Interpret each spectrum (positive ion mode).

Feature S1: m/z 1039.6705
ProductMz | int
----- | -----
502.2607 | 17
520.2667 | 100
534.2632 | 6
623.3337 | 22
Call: Ion formula probably C52H101N2O14P2+. A better scan would help confirm this. Some main peaks are unassigned, so the spectrum may be mixed. Eluted at 6.8 min.

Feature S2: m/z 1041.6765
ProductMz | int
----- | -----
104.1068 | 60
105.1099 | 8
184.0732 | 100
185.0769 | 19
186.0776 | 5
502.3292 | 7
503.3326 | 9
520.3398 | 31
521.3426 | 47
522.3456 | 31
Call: Ion formula probably C52H101N2O14P2+. The selected precursor is its M+2 isotope peak. Estimated probability 0.78. Eluted at 6.9 min.

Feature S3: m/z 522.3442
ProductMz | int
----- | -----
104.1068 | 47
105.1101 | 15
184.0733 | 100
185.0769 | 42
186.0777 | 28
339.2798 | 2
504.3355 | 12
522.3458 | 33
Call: Mass differences fit H2O to 504.3355. Low-mass fragments fit 104.1068 C5H14NO+. Commonly read as 104.1068 (choline), though other structures fit. Eluted at 6.9 min.

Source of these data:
Organism or sample type: Homo sapiens
Mass spectrometer: LTQ Velos ETD
Run details: material: blood plasma; method: LC-MS/MS lipidomics positive mode; clinical group: undiagnosed disease network participant (proband or relative)
Project: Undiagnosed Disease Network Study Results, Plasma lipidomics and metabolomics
